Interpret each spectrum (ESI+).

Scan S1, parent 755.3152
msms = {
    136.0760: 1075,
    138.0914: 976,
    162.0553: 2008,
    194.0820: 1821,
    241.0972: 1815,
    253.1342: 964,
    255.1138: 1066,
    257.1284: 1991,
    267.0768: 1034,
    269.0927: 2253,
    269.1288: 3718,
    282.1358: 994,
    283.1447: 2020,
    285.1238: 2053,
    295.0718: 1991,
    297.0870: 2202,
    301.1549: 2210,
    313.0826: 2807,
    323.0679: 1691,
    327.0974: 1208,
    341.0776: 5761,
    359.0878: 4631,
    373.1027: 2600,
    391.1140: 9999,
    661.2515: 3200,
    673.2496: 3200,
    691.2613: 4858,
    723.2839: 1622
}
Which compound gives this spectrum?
Fragments with one fitting formula: 138.0914 C8H12NO+, 136.0760 C8H10NO+. Retention time: 323 s.

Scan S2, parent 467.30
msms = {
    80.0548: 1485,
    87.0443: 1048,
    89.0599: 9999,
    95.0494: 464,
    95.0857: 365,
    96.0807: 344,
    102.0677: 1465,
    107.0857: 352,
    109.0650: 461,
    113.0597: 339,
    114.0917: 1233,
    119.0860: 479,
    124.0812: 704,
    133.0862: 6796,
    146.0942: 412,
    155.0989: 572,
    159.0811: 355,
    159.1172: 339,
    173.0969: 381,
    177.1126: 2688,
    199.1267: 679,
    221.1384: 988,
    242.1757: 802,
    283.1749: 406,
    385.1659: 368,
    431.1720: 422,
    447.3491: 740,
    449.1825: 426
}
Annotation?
Fragments with one fitting formula: 133.0862 C6H13O3+, 114.0917 C6H12NO+, 89.0599 C4H9O2+, 87.0443 C4H7O2+. Commonly read as 133.0862 (polyethylene glycol unit), 89.0599 (polyethylene glycol unit), though other structures fit. Retention time: 324 s.

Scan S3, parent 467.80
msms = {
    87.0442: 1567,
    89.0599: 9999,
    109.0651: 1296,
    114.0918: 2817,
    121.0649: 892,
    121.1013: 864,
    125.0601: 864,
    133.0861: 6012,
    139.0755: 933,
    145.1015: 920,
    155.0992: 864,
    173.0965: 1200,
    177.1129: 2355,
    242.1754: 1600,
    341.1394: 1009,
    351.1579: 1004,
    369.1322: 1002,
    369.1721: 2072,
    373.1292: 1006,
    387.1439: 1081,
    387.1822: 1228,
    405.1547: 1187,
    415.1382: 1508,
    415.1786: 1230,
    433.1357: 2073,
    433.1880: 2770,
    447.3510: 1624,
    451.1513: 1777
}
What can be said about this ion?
Fragments with one fitting formula: 145.1015 C11H13+, 139.0755 C8H11O2+, 133.0861 C6H13O3+, 125.0601 C7H9O2+, 121.1013 C9H13+, 121.0649 C8H9O+, 114.0918 C6H12NO+, 109.0651 C7H9O+, 89.0599 C4H9O2+, 87.0442 C4H7O2+. Commonly read as 133.0861 (polyethylene glycol unit), 89.0599 (polyethylene glycol unit), though other structures fit. Retention time: 324 s.

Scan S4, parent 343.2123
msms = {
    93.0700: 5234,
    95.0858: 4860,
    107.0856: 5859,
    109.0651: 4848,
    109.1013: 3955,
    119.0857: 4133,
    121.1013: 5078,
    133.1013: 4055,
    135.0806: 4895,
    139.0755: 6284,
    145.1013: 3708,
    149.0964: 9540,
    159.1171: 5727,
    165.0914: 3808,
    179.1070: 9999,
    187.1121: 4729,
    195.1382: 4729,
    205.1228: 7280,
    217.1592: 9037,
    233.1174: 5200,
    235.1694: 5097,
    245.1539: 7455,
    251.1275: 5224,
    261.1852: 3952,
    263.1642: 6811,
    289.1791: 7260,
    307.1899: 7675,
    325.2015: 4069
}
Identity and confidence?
Fragments with one fitting formula: 165.0914 C10H13O2+, 149.0964 C10H13O+, 139.0755 C8H11O2+, 135.0806 C9H11O+, 133.1013 C10H13+, 121.1013 C9H13+, 119.0857 C9H11+, 109.1013 C8H13+, 109.0651 C7H9O+, 107.0856 C8H11+, 95.0858 C7H11+, 93.0700 C7H9+. Retention time: 325 s.

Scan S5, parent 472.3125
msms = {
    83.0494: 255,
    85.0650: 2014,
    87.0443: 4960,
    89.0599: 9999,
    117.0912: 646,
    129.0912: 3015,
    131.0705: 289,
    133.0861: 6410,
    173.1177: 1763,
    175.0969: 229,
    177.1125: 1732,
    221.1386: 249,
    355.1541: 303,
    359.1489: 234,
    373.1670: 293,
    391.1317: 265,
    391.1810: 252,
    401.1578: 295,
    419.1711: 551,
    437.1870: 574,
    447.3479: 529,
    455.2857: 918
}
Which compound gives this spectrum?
Fragments with one fitting formula: 173.1177 C9H17O3+, 133.0861 C6H13O3+, 129.0912 C7H13O2+, 117.0912 C6H13O2+, 89.0599 C4H9O2+, 87.0443 C4H7O2+, 85.0650 C5H9O+. Commonly read as 133.0861 (polyethylene glycol unit), 89.0599 (polyethylene glycol unit), though other structures fit. Retention time: 326 s.

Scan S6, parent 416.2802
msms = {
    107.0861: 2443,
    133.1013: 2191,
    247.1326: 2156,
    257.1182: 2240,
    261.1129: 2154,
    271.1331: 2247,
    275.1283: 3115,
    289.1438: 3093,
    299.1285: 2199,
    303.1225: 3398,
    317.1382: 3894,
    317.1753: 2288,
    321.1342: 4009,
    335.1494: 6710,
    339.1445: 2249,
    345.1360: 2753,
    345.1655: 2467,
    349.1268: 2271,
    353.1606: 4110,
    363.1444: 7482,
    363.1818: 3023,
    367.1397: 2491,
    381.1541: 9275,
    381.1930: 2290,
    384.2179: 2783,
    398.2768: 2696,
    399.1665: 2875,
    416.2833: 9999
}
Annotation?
Fragments with one fitting formula: 133.1013 C10H13+, 107.0861 C8H11+. Retention time: 327 s.

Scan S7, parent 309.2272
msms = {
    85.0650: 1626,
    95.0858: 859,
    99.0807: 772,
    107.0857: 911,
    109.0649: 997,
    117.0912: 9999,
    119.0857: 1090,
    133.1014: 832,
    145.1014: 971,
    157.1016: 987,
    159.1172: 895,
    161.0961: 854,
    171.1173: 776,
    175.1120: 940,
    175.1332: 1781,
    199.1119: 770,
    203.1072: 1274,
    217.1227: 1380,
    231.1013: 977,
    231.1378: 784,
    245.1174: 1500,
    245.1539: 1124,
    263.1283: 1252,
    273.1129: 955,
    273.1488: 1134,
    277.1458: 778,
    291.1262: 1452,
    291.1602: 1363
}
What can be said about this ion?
Fragments with one fitting formula: 117.0912 C6H13O2+, 109.0649 C7H9O+, 107.0857 C8H11+, 99.0807 C6H11O+, 95.0858 C7H11+, 85.0650 C5H9O+. Retention time: 328 s.

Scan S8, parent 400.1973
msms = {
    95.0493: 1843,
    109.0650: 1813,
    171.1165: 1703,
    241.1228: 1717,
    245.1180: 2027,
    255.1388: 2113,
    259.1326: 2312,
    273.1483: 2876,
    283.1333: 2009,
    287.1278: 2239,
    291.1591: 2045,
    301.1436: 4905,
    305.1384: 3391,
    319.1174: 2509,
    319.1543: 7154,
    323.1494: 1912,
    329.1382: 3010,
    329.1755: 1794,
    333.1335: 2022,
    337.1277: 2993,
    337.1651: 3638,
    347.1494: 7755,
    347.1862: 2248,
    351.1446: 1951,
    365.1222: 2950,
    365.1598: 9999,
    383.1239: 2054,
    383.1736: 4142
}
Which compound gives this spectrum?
Fragments with one fitting formula: 109.0650 C7H9O+, 95.0493 C6H7O+. Retention time: 328 s.

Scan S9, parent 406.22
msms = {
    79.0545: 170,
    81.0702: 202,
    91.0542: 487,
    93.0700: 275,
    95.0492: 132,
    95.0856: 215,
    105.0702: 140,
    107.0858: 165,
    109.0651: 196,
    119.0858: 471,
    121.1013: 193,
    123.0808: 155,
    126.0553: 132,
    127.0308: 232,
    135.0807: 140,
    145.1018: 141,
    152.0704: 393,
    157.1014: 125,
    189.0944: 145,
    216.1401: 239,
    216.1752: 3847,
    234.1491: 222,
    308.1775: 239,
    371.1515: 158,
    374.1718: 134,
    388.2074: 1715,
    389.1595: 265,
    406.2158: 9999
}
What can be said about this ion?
Fragments with one fitting formula: 152.0704 C8H10NO2+, 121.1013 C9H13+, 119.0858 C9H11+, 109.0651 C7H9O+, 95.0856 C7H11+, 93.0700 C7H9+, 91.0542 C7H7+, 81.0702 C6H9+. Retention time: 329 s.

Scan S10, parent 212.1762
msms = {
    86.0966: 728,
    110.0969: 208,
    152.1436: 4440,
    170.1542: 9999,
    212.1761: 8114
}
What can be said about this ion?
Fragments with one fitting formula: 170.1542 C10H20NO+, 152.1436 C10H18N+, 86.0966 C5H12N+. Retention time: 329 s.

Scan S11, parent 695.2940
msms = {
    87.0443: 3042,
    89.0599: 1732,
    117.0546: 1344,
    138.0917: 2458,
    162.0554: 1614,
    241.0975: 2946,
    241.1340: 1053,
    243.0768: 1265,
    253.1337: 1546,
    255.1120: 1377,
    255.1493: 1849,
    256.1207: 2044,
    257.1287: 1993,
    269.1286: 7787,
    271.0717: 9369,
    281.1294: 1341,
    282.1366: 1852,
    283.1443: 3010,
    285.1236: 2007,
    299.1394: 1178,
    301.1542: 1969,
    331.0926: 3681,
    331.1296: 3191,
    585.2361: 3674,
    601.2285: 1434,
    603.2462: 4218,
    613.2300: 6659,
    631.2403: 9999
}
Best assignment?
Fragments with one fitting formula: 138.0917 C8H12NO+, 117.0546 C5H9O3+, 89.0599 C4H9O2+, 87.0443 C4H7O2+. Commonly read as 89.0599 (polyethylene glycol unit), though other structures fit. Retention time: 329 s.

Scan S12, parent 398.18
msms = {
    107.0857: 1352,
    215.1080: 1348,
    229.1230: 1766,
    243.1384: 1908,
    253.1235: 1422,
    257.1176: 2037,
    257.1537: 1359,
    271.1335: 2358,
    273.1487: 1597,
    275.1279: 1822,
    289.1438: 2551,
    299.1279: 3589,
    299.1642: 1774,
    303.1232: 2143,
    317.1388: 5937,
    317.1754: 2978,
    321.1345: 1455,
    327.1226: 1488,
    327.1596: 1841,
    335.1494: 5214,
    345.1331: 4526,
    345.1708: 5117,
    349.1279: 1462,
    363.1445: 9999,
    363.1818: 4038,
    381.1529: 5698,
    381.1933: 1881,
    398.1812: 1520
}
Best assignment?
Fragments with one fitting formula: 107.0857 C8H11+. Retention time: 331 s.

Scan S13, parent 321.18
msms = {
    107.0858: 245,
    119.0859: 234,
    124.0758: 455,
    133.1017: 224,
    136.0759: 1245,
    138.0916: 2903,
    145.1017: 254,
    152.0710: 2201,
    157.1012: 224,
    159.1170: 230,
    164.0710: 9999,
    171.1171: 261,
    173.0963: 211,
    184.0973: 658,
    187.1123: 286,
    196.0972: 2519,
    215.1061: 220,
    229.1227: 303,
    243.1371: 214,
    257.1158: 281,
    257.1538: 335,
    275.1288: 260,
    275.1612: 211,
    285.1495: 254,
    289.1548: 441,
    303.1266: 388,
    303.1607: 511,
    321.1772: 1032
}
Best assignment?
Fragments with one fitting formula: 152.0710 C8H10NO2+, 138.0916 C8H12NO+, 136.0759 C8H10NO+. Retention time: 331 s.

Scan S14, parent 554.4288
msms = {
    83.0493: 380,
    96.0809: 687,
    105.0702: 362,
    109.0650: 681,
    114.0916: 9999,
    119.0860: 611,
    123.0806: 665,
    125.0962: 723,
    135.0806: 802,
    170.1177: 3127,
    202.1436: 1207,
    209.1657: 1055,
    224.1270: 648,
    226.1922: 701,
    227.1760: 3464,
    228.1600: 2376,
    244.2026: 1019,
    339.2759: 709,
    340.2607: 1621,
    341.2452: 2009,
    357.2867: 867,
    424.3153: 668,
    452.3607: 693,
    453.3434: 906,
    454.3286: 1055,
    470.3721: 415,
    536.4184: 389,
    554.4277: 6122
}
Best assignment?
Fragments with one fitting formula: 170.1177 C9H16NO2+, 135.0806 C9H11O+, 125.0962 C8H13O+, 123.0806 C8H11O+, 119.0860 C9H11+, 114.0916 C6H12NO+, 109.0650 C7H9O+, 96.0809 C6H10N+. Retention time: 332 s.

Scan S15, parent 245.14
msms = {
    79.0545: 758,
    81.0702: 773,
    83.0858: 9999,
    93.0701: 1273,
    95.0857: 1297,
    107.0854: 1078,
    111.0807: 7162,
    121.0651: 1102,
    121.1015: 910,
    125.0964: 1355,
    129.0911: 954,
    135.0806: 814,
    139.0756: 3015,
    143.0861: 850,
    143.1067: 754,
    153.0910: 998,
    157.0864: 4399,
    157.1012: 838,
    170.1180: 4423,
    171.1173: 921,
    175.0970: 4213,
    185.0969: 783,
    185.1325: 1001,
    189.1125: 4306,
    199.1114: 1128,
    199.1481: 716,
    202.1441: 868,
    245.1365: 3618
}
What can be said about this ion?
Fragments with one fitting formula: 171.1173 C13H15+, 170.1180 C9H16NO2+, 157.0864 C8H13O3+, 143.1067 C8H15O2+, 139.0756 C8H11O2+, 129.0911 C7H13O2+, 125.0964 C8H13O+, 121.1015 C9H13+, 111.0807 C7H11O+, 107.0854 C8H11+, 95.0857 C7H11+, 93.0701 C7H9+, 83.0858 C6H11+, 81.0702 C6H9+, 79.0545 C6H7+. Retention time: 333 s.

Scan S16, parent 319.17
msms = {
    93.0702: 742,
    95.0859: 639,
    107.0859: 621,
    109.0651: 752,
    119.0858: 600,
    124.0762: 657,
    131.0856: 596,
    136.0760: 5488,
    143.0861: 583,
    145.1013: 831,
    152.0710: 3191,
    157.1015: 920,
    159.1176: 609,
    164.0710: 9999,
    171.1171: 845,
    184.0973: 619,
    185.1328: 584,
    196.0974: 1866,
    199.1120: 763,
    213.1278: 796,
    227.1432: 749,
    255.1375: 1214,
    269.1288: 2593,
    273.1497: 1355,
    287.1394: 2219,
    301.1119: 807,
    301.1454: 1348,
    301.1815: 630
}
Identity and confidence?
Likely calcium adduct ion: CaC16H27N2O2+. Retention time: 333 s.

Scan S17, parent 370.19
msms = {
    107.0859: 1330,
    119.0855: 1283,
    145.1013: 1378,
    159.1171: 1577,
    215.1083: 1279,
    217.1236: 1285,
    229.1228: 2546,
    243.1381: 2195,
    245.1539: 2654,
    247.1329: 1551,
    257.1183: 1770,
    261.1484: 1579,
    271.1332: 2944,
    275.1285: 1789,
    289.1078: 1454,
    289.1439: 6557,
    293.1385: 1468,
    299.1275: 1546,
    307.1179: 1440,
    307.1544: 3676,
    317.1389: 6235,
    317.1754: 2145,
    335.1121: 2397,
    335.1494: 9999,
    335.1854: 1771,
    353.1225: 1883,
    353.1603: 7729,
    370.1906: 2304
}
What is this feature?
Likely calcium adduct ion: CaC17H32NO5+. Retention time: 333 s.

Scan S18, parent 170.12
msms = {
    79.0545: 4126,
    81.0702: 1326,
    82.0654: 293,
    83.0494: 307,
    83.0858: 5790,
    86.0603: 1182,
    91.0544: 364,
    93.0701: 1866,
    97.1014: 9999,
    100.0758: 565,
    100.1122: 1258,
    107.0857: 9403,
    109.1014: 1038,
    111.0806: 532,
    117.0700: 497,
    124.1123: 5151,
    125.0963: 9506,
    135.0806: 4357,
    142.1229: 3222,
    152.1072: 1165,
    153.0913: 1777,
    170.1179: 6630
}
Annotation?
No annotation. Retention time: 334 s.

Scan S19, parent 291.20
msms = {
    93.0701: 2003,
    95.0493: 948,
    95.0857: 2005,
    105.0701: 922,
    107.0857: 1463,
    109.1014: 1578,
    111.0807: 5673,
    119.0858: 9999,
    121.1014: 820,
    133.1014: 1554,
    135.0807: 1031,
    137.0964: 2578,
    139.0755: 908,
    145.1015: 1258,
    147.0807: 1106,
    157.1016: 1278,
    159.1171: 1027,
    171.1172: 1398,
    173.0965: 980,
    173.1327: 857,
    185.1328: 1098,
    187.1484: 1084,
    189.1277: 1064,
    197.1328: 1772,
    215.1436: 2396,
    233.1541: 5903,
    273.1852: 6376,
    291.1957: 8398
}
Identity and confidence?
Unassigned. Retention time: 334 s.

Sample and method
Source given for the study: environmental samples
MS platform: Q Exactive
Study design: Untargeted LC-MS/MS of solid-phase extracted dissolved organic matter from coral reef waters around Moorea. Samples include reef and mesocosm incubation waters with corals and algae, plus process blanks.
Extract: solid-phase extraction (PPL)
Setting: coral reef, Moorea
Material: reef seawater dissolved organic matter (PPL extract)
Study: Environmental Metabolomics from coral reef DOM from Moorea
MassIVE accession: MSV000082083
